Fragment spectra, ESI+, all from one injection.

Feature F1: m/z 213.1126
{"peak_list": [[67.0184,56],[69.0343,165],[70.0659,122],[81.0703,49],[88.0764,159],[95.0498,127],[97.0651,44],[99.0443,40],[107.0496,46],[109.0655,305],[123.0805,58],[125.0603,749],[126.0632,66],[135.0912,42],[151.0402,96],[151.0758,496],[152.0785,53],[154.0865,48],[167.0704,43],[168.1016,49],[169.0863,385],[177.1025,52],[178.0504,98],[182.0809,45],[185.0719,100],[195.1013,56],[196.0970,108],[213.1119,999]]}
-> By mass alone: 125.0603 C7H9O2+, 109.0655 C7H9O+, 107.0496 C7H7O+, 99.0443 C5H7O2+, 97.0651 C6H9O+, 95.0498 C6H7O+, 88.0764 C4H10NO+, 81.0703 C6H9+, 70.0659 C4H8N+, 69.0343 C4H5O+, 67.0184 C4H3O+. Possible markers: 70.0659 (proline immonium). Formula: undetermined. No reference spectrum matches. Elutes at 6.1 min.

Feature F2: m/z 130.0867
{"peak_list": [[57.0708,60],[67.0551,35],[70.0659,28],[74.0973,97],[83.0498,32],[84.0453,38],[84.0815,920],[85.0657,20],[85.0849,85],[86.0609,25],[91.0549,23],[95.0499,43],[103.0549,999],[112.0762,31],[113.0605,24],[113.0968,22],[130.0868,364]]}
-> Likely formula C6H11NO2 ([M+H]+, ion C6H12NO2+). Elutes at 6.3 min.

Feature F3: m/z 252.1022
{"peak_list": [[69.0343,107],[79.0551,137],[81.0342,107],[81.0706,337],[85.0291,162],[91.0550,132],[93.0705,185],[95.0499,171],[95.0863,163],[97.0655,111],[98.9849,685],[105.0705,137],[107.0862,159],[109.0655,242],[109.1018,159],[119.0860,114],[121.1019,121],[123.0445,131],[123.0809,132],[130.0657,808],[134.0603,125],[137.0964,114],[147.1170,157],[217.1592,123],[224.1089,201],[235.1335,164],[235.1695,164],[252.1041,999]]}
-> Neutral losses: CO to 224.1089. By mass alone: 134.0603 C8H8NO+, 130.0657 C9H8N+, 119.0860 C9H11+, 109.1018 C8H13+, 105.0705 C8H9+, 97.0655 C6H9O+, 95.0863 C7H11+, 95.0499 C6H7O+, 93.0705 C7H9+, 91.0550 C7H7+, 85.0291 C4H5O2+, 81.0706 C6H9+, 81.0342 C5H5O+, 79.0551 C6H7+, 69.0343 C4H5O+. Possible markers: 130.0657 (indole methylene), 91.0550 (benzyl or tropylium). Formula: undetermined. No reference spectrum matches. Elutes at 5.9 min.

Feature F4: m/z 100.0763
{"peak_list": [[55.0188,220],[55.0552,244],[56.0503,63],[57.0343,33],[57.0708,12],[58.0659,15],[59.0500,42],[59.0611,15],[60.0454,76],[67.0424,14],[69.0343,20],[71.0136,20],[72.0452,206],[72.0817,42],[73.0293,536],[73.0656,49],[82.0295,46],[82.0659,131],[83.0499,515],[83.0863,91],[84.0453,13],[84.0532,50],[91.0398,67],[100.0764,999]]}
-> Ion formula C5H10NO+; adduct and structure open. Elutes at 5.7 min.
Peak assignments: 55.0188: C3H3O+ (loss of C2H7N); 55.0552: C4H7+ (loss of CH3NO); 56.0503: C3H6N+ (loss of C2H4O); 57.0343: C3H5O+ (loss of C2H5N); 59.0500: C3H7O+ (loss of C2H3N); 60.0454: C2H6NO+ (loss of C3H4); 72.0452: C3H6NO+ (loss of C2H4); 72.0817: C4H10N+ (loss of CO); 73.0656: C4H9O+ (loss of HCN); 82.0659: C5H8N+ (loss of H2O); 83.0499: C5H7O+ (loss of NH3); 100.0764: C5H10NO+ precursor

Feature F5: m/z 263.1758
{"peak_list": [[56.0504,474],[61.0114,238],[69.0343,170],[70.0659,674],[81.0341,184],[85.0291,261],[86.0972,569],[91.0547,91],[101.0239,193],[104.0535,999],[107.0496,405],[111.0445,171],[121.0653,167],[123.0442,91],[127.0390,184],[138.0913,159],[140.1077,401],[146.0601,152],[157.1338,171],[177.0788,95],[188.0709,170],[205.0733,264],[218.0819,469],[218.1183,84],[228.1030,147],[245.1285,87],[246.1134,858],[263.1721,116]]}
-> By mass alone: 140.1077 C8H14NO+, 123.0442 C7H7O2+, 121.0653 C8H9O+, 111.0445 C6H7O2+, 107.0496 C7H7O+, 91.0547 C7H7+, 86.0972 C5H12N+, 85.0291 C4H5O2+, 81.0341 C5H5O+, 70.0659 C4H8N+, 69.0343 C4H5O+. Possible markers: 86.0972 (leucine or isoleucine immonium), 70.0659 (proline immonium). Formula: undetermined. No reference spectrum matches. Elutes at 6.1 min.

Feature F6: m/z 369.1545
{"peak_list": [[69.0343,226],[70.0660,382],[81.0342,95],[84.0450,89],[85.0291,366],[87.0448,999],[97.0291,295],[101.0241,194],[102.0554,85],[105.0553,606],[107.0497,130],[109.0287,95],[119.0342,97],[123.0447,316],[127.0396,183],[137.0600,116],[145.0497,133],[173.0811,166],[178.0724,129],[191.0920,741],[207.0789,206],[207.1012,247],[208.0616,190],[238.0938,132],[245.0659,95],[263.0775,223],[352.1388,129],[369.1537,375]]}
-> Neutral losses: C6H10O5 to 207.1012. By mass alone: 127.0396 C6H7O3+, 123.0447 C7H7O2+, 119.0342 C4H7O4+, 109.0287 C6H5O2+, 107.0497 C7H7O+, 105.0553 C4H9O3+, 102.0554 C4H8NO2+, 101.0241 C4H5O3+, 97.0291 C5H5O2+, 87.0448 C4H7O2+, 85.0291 C4H5O2+, 84.0450 C4H6NO+, 81.0342 C5H5O+, 70.0660 C4H8N+, 69.0343 C4H5O+. Possible markers: 70.0660 (proline immonium). Formula: undetermined. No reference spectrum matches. Elutes at 5.8 min.

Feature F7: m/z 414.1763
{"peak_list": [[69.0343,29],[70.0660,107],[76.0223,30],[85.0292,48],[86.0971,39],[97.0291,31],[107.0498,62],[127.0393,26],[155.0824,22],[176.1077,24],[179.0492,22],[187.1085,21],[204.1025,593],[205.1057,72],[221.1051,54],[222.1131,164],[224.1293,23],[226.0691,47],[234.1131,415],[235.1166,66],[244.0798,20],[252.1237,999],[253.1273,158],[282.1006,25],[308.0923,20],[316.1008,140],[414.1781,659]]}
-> Likely formula C19H27NO9 ([M+H]+, ion C19H28NO9+). Elutes at 6.1 min.
Peak assignments: 70.0660: C4H8N+; 85.0292: C4H5O2+; 107.0498: C7H7O+; 204.1025: C12H14NO2+; 222.1131: C12H16NO3+; 234.1131: C13H16NO3+; 252.1237: C13H18NO4+; 414.1781: C19H28NO9+ precursor

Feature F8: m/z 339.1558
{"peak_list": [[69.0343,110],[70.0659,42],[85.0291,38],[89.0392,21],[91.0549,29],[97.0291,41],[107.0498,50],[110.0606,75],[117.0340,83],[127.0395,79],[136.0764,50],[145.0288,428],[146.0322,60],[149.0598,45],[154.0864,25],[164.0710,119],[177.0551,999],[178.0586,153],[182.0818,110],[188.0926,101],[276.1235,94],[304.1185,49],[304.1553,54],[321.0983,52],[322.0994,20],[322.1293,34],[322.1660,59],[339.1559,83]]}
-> Likely formula C16H19NO6 ([M+NH4]+, ion C16H23N2O6+). Elutes at 6.0 min.
Peak assignments: 69.0343: C4H5O+; 70.0659: C4H8N+; 97.0291: C5H5O2+; 107.0498: C7H7O+; 110.0606: C6H8NO+; 117.0340: C8H5O+; 127.0395: C6H7O3+; 136.0764: C8H10NO+; 145.0288: C9H5O2+; 149.0598: C9H9O2+; 164.0710: C9H10NO2+; 177.0551: C10H9O3+; 182.0818: C9H12NO3+; 188.0926: C8H14NO4+; 339.1559: C16H23N2O6+ precursor

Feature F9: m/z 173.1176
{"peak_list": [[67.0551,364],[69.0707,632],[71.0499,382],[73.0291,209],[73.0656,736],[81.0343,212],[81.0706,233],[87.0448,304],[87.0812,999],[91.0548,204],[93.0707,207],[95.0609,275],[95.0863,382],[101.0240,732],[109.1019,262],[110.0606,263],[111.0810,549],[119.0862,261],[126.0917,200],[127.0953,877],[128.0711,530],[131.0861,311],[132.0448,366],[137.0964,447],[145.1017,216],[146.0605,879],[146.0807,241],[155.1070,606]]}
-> Neutral losses: H2O to 155.1070, 2 H2O to 137.0964, 3 H2O to 119.0862, CH2O2 + H2O to 109.1019. By mass alone: 155.1070 C9H15O2+, 128.0711 C6H10NO2+, 126.0917 C7H12NO+, 111.0810 C7H11O+, 109.1019 C8H13+, 101.0240 C4H5O3+, 95.0863 C7H11+, 87.0812 C5H11O+, 87.0448 C4H7O2+, 81.0706 C6H9+, 73.0656 C4H9O+, 73.0291 C3H5O2+, 71.0499 C4H7O+, 69.0707 C5H9+. Formula: undetermined. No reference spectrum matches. Elutes at 5.9 min.

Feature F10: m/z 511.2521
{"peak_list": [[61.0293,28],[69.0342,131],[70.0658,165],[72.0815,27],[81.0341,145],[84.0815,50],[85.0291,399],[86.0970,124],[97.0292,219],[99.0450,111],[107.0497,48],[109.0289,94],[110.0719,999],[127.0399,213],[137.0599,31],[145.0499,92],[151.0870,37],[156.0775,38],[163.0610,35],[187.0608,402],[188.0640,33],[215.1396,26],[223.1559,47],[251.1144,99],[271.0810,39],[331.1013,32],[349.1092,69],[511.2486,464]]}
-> By mass alone: 127.0399 C6H7O3+, 110.0719 C5H8N3+, 109.0289 C6H5O2+, 99.0450 C5H7O2+, 97.0292 C5H5O2+, 86.0970 C5H12N+, 85.0291 C4H5O2+, 81.0341 C5H5O+, 70.0658 C4H8N+, 69.0342 C4H5O+. Possible markers: 110.0719 (histidine immonium), 70.0658 (proline immonium). Candidate ion formulas, none certain: C22H35N6O8+ (96% of fragment height). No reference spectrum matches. Elutes at 5.9 min.

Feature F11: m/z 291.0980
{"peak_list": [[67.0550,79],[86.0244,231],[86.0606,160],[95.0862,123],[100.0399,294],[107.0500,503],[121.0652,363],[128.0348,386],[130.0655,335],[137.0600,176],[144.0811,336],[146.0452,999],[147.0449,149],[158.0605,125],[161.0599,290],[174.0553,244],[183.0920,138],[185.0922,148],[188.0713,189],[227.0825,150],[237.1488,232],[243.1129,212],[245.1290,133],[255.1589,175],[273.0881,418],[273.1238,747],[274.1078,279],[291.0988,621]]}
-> Likely formula C14H14N2O5 ([M+H]+, ion C14H15N2O5+). Elutes at 5.9 min.
Peak assignments: 67.0550: C5H7+; 86.0244: C3H4NO2+; 86.0606: C4H8NO+; 95.0862: C7H11+; 100.0399: C4H6NO2+; 107.0500: C7H7O+; 121.0652: C8H9O+; 128.0348: C5H6NO3+; 130.0655: C9H8N+; 137.0600: C8H9O2+; 144.0811: C10H10N+; 146.0452: C5H8NO4+; 147.0449: C9H7O2+; 158.0605: C10H8NO+; 161.0599: C10H9O2+; 174.0553: C10H8NO2+; 183.0920: C12H11N2+; 188.0713: C11H10NO2+; 227.0825: C13H11N2O2+ (loss of CH2O2 + H2O); 273.0881: C14H13N2O4+ (loss of H2O); 291.0988: C14H15N2O5+ precursor

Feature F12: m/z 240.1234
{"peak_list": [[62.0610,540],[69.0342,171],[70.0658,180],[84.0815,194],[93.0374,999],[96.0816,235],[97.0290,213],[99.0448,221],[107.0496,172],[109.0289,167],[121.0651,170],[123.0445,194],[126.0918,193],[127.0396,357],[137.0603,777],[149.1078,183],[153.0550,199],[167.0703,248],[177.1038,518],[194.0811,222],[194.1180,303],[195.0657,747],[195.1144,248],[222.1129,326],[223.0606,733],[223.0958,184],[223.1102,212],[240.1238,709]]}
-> Likely formula C12H17NO4 ([M+H]+, ion C12H18NO4+). Elutes at 6.1 min.
Peak assignments: 62.0610: C2H8NO+; 69.0342: C4H5O+; 70.0658: C4H8N+; 84.0815: C5H10N+; 96.0816: C6H10N+; 97.0290: C5H5O2+; 99.0448: C5H7O2+; 107.0496: C7H7O+; 109.0289: C6H5O2+; 121.0651: C8H9O+; 123.0445: C7H7O2+; 126.0918: C7H12NO+; 127.0396: C6H7O3+; 137.0603: C8H9O2+; 153.0550: C8H9O3+ (loss of C4H9NO); 167.0703: C9H11O3+ (loss of C3H7NO); 194.1180: C11H16NO2+ (loss of CH2O2); 195.0657: C10H11O4+ (loss of C2H7N); 222.1129: C12H16NO3+ (loss of H2O); 240.1238: C12H18NO4+ precursor

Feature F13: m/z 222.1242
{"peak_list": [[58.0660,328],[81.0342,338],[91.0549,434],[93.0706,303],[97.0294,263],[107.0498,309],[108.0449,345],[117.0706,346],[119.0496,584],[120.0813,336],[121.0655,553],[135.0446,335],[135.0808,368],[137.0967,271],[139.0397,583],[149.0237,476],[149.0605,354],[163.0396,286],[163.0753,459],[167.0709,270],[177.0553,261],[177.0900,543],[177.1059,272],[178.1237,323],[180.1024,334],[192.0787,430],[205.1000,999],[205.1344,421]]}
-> Best ion formula, uncertain: C11H16N3O2+. Elutes at 5.7 min.
Peak assignments: 58.0660: C3H8N+; 81.0342: C5H5O+; 91.0549: C7H7+; 93.0706: C7H9+; 97.0294: C5H5O2+; 107.0498: C7H7O+; 108.0449: C6H6NO+; 117.0706: C9H9+; 119.0496: C8H7O+; 120.0813: C8H10N+; 121.0655: C8H9O+; 135.0446: C8H7O2+ (loss of C3H9N3); 135.0808: C9H11O+ (loss of C2H5N3O); 137.0967: C9H13O+ (loss of C2H3N3O); 149.0605: C9H9O2+ (loss of C2H7N3); 177.0900: C9H11N3O+•; 180.1024: C10H14NO2+ (loss of CH2N2); 192.0787: C9H10N3O2+ (loss of C2H6)

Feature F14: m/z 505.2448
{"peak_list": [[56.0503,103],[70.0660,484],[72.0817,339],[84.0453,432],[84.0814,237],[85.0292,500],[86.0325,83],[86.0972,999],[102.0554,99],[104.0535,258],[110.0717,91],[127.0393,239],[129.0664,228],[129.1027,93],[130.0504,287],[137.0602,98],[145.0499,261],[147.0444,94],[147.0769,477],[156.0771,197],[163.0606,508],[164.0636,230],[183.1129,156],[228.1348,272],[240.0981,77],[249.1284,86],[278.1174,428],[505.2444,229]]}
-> Likely formula C20H36N6O7S ([M+H]+, ion C20H37N6O7S+). This scan alone may not settle the call. Elutes at 5.7 min.
Chance of each structure for C20H36N6O7S [M+H]+: CSCCC(NC(=O)C(CC(N)=O)NC(=O)C(N)CC(C)C)C(=O)NC(CCC(N)=O)C(=O)O (in silico) 0.14; other 0.86
Peak assignments: 56.0503: C3H6N+; 70.0660: C4H8N+; 72.0817: C4H10N+; 84.0453: C4H6NO+; 84.0814: C5H10N+; 85.0292: C4H5O2+; 86.0972: C5H12N+; 102.0554: C4H8NO2+; 104.0535: C4H10NS+; 110.0717: C5H8N3+; 127.0393: C6H7O3+; 129.0664: C5H9N2O2+; 129.1027: C6H13N2O+; 130.0504: C5H8NO3+; 145.0499: C6H9O4+; 147.0444: C9H7O2+; 147.0769: C5H11N2O3+; 156.0771: C6H10N3O2+; 163.0606: C6H11O5+; 228.1348: C10H18N3O3+; 505.2444: C20H37N6O7S+ precursor

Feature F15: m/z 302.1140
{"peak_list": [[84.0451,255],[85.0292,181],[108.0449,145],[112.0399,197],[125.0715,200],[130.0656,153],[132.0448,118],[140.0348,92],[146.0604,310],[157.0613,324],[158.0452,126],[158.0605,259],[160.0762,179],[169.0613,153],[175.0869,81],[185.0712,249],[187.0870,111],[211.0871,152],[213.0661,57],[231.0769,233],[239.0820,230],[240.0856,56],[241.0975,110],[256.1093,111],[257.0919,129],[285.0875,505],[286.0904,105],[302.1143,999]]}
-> Ion formula C15H16N3O4+; adduct and structure open. Elutes at 6.1 min.
Peak assignments: 84.0451: C4H6NO+; 85.0292: C4H5O2+; 108.0449: C6H6NO+; 112.0399: C5H6NO2+; 125.0715: C6H9N2O+; 130.0656: C9H8N+; 132.0448: C8H6NO+; 140.0348: C6H6NO3+; 146.0604: C9H8NO+; 157.0613: C6H9N2O3+; 158.0452: C6H8NO4+; 158.0605: C10H8NO+; 160.0762: C10H10NO+; 169.0613: C7H9N2O3+; 175.0869: C10H11N2O+; 185.0712: C11H9N2O+; 187.0870: C11H11N2O+; 211.0871: C13H11N2O+ (loss of C2H5NO3); 213.0661: C12H9N2O2+ (loss of C3H7NO2); 231.0769: C12H11N2O3+ (loss of C3H5NO); 239.0820: C14H11N2O2+ (loss of CH5NO2); 241.0975: C14H13N2O2+ (loss of CH3NO2); 256.1093: C14H14N3O2+ (loss of CH2O2); 302.1143: C15H16N3O4+ precursor

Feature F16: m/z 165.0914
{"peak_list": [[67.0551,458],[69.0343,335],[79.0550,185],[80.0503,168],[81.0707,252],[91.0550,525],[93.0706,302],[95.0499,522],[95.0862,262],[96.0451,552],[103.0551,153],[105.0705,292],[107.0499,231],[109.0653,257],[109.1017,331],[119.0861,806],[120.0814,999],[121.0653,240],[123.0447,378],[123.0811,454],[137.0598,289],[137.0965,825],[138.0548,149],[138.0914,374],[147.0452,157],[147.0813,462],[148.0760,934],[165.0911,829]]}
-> Neutral losses: H2O to 147.0813, CO to 137.0965, C2H2O to 123.0811, CH2O2 to 119.0861. By mass alone: 137.0965 C9H13O+, 123.0811 C8H11O+, 123.0447 C7H7O2+, 121.0653 C8H9O+, 120.0814 C8H10N+, 119.0861 C9H11+, 109.1017 C8H13+, 109.0653 C7H9O+, 107.0499 C7H7O+, 105.0705 C8H9+, 103.0551 C8H7+, 96.0451 C5H6NO+, 95.0862 C7H11+, 95.0499 C6H7O+, 93.0706 C7H9+, 91.0550 C7H7+, 81.0707 C6H9+, 79.0550 C6H7+, 69.0343 C4H5O+. Possible markers: 120.0814 (phenylalanine immonium), 91.0550 (benzyl or tropylium). Formula: undetermined. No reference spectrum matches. Elutes at 6.2 min.

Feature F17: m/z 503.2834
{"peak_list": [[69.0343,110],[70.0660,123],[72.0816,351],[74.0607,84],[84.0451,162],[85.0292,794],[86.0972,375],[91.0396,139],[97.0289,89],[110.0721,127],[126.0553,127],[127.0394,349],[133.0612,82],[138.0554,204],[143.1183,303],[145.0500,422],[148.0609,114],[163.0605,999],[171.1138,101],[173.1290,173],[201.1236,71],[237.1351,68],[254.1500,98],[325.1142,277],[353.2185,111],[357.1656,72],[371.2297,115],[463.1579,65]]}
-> By mass alone: 173.1290 C8H17N2O2+, 171.1138 C8H15N2O2+, 148.0609 C5H10NO4+, 145.0500 C6H9O4+, 143.1183 C7H15N2O+, 138.0554 C7H8NO2+, 127.0394 C6H7O3+, 126.0553 C6H8NO2+, 110.0721 C5H8N3+, 97.0289 C5H5O2+, 91.0396 C3H7O3+, 86.0972 C5H12N+, 85.0292 C4H5O2+, 84.0451 C4H6NO+, 74.0607 C3H8NO+, 72.0816 C4H10N+, 69.0343 C4H5O+. Possible markers: 86.0972 (leucine or isoleucine immonium), 84.0451 (glutamate or glutamine fragment). Formula: undetermined. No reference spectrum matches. Elutes at 6.0 min.

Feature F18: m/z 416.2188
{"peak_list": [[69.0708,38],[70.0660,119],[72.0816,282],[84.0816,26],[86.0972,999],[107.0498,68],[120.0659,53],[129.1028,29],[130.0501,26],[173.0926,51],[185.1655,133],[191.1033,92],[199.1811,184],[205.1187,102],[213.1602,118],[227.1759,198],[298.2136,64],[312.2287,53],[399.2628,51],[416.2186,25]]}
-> Likely formula C22H29N3O5 ([M+H]+, ion C22H30N3O5+). This scan alone may not settle the call. Elutes at 5.9 min.
Peak assignments: 70.0660: C4H8N+; 72.0816: C4H10N+; 86.0972: C5H12N+; 107.0498: C7H7O+; 120.0659: C4H10NO3+; 173.0926: C7H13N2O3+; 185.1655: C10H21N2O+; 191.1033: C7H15N2O4+; 199.1811: C11H23N2O+; 205.1187: C8H17N2O4+; 213.1602: C11H21N2O2+; 227.1759: C12H23N2O2+; 416.2186: C22H30N3O5+ precursor

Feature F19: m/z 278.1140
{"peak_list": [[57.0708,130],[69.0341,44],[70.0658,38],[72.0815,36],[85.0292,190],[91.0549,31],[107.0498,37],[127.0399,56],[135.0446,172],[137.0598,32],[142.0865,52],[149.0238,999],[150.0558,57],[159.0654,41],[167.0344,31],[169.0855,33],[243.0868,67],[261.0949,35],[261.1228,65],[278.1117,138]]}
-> Likely formula C13H15N3O4 ([M+H]+, ion C13H16N3O4+). Elutes at 5.9 min.
Peak assignments: 57.0708: C4H9+; 69.0341: C4H5O+; 85.0292: C4H5O2+; 127.0399: C6H7O3+; 135.0446: C8H7O2+; 142.0865: C7H12NO2+; 149.0238: C8H5O3+; 150.0558: C8H8NO2+; 159.0654: C7H11O4+; 278.1117: C13H16N3O4+ precursor

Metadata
Species: Cyrtopodium glutiniferum
MS platform: Q Exactive Plus
Preparation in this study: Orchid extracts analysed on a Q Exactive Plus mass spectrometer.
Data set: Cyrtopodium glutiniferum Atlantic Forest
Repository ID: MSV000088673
